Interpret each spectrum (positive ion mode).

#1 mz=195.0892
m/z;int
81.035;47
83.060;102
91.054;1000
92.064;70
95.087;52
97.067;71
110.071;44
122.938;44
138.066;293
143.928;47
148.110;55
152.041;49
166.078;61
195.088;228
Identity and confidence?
Ranked ion formulas (unconfirmed): C8H11N4O2+ (score 0.18, explains 65%). tR 145 s.

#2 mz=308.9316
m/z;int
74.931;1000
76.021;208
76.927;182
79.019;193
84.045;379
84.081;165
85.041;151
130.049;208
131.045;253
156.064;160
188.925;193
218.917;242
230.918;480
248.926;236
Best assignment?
Fragments with one fitting formula: 85.041 C3H5N2O+, 84.081 C5H10N+. Possible markers: 84.081 (lysine or pipecolate immonium). tR 46 s.

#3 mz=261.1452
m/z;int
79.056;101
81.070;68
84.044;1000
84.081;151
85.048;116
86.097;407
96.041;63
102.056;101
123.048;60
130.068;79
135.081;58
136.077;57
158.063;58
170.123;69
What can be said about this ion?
Ion formula probably C11H21N2O5+. Likely class: Carboxylic acids and derivatives. tR 138 s.
Assigned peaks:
  m/z 79.056 C6H7+
  m/z 81.070 C6H9+
  m/z 84.044 C4H6NO+
  m/z 84.081 C5H10N+
  m/z 86.097 C5H12N+
  m/z 102.056 C4H8NO2+
  m/z 135.081 C9H11O+
  m/z 136.077 C8H10NO+
Ranked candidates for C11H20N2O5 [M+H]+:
  Glu-Leu, CC(C)CC(NC(=O)C(N)CCC(=O)O)C(=O)O: 0.15
  gamma-Glu-Ile, CCC(C)C(NC(=O)CCC(N)C(=O)O)C(=O)O: 0.11
  2-[[(4S)-4-amino-4-carboxybutanoyl]amino]hexanoic acid, CCCCC(NC(=O)CCC(N)C(=O)O)C(=O)O: 0.07
  gamma-Glutamylleucine, CC(C)CC(NC(=O)CCC(N)C(=O)O)C(=O)O: 0.06
  other: 0.61

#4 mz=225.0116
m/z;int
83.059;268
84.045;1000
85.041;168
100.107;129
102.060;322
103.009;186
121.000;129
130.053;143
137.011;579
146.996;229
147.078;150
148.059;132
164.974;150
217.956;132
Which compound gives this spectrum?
Fragments with one fitting formula: 85.041 C3H5N2O+. tR 39 s.

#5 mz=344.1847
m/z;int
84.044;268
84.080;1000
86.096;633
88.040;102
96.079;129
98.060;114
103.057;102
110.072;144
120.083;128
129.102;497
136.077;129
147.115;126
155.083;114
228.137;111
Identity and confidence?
Fragments with one fitting formula: 88.040 C3H6NO2+, 86.096 C5H12N+, 84.080 C5H10N+. Possible markers: 86.096 (leucine or isoleucine immonium), 84.080 (lysine or pipecolate immonium). tR 142 s.

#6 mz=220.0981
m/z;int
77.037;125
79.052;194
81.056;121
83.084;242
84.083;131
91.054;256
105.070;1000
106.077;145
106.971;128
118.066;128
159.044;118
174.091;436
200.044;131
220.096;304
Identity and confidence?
Ion formula probably C12H14NO3+. tR 154 s.
Assigned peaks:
  m/z 77.037 C6H5+
  m/z 83.084 C6H11+
  m/z 91.054 C7H7+
  m/z 105.070 C8H9+
  m/z 118.066 C8H8N+
  m/z 159.044 C10H7O2+
  m/z 174.091 C11H12NO+
  m/z 220.096 precursor

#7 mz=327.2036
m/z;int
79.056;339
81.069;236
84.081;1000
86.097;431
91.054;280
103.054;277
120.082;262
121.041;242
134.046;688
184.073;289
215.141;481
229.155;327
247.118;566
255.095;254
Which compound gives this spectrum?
Fragments with one fitting formula: 86.097 C5H12N+, 84.081 C5H10N+, 79.056 C6H7+. Possible markers: 84.081 (lysine or pipecolate immonium). tR 144 s.

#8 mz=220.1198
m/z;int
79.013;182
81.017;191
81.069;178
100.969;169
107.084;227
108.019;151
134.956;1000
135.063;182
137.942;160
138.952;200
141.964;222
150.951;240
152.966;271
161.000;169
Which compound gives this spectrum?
Ion formula probably C9H18NO5+. A better scan would help confirm this. Much of the strong signal is not assigned to this ion. tR 128 s.

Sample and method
Sample origin: Mus musculus
Mass spectrometer: maXis
Sample metadata: material: footpad tissue
Dataset: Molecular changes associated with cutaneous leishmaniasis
Tags: Leishmania major, cutaneous leishmaniasis, footpads, cell culture, parasite
